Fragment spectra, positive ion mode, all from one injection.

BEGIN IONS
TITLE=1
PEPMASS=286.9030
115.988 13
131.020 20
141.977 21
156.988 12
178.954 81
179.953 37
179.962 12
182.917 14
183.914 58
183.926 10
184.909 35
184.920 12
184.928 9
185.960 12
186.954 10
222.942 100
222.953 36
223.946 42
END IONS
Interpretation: Likely inorganic or metal-containing ion. Eluted at 0.4 min.

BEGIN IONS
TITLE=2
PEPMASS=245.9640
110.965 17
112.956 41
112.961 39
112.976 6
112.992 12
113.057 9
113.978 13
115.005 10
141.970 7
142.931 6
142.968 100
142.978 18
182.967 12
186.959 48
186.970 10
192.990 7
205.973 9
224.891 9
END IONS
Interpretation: Likely inorganic or metal-containing ion. Eluted at 0.4 min.

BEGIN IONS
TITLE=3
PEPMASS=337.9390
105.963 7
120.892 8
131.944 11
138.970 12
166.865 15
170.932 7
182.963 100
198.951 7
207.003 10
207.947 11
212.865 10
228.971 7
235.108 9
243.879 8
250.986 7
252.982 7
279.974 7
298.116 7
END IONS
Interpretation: Likely inorganic or metal-containing ion. Eluted at 0.4 min.

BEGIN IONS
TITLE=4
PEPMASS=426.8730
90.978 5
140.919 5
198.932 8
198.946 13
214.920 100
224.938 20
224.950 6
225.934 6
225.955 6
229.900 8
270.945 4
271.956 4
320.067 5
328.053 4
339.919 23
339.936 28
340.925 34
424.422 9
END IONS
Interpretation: Likely inorganic or metal-containing ion. Eluted at 0.4 min.

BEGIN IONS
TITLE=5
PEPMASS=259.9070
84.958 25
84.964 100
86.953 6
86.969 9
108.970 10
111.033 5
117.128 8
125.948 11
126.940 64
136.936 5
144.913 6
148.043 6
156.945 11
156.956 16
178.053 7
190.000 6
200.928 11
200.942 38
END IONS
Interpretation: Likely inorganic or metal-containing ion. Eluted at 0.4 min.

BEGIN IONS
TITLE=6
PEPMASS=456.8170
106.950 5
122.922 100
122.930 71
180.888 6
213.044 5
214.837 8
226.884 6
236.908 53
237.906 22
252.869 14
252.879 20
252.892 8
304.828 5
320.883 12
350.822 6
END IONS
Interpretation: Likely inorganic or metal-containing ion. A better scan would help confirm this. Eluted at 0.4 min.

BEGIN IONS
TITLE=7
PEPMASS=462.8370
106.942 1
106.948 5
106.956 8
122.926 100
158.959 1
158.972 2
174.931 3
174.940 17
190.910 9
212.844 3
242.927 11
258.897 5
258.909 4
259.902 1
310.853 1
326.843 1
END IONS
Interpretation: Likely inorganic or metal-containing ion. Eluted at 0.4 min.

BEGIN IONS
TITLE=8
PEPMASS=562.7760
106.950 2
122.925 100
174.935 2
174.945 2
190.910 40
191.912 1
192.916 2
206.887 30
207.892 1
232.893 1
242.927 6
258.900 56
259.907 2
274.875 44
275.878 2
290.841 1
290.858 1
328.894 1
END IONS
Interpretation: Likely inorganic or metal-containing ion. Eluted at 0.4 min.

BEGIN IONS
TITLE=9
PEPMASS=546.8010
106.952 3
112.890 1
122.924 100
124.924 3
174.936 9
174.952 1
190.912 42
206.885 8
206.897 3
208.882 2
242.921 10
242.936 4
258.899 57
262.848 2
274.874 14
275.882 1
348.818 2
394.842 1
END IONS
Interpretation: Likely inorganic or metal-containing ion. Eluted at 0.4 min.

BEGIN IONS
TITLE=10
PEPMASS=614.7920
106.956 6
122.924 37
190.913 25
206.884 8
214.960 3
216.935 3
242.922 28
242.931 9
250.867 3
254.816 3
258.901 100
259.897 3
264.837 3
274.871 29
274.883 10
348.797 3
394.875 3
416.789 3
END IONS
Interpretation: Likely inorganic or metal-containing ion. Eluted at 0.4 min.

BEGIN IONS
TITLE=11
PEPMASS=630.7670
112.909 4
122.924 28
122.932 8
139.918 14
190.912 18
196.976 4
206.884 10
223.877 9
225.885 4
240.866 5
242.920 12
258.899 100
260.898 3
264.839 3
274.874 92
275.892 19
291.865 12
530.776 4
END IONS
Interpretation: Likely inorganic or metal-containing ion. Eluted at 0.4 min.

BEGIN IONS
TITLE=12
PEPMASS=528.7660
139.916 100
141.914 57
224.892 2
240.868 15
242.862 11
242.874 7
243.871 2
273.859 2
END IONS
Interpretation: Likely inorganic or metal-containing ion. Eluted at 0.4 min.

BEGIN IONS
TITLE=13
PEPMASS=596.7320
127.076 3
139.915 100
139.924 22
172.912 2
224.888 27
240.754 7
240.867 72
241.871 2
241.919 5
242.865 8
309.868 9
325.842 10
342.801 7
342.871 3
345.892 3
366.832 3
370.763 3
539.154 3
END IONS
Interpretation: Likely inorganic or metal-containing ion. Eluted at 0.4 min.

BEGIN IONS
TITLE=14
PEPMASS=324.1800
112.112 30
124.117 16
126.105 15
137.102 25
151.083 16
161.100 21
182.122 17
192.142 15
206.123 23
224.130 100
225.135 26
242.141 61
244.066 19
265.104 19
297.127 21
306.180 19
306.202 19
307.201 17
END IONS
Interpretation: Tentative composition C17H26NO5+. The call may need more than this one scan. Much of the strong signal is not assigned to this ion. Eluted at 4.0 min.

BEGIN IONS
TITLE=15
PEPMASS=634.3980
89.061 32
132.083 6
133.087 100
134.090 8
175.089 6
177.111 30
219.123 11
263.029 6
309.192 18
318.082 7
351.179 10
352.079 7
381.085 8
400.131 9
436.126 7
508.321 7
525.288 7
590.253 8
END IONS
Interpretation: Fragment formulas: 309.192 C14H29O7+, 177.111 C8H17O4+, 133.087 C6H13O3+. Tentative composition C28H60NO14+. Eluted at 4.6 min.

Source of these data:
Source given for the study: cover crops
Preparation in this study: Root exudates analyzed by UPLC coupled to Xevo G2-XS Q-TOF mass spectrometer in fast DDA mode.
Sample: material: root exudate
Data set: CoverCrop RootExudates LCMS/MS DDA
Accession: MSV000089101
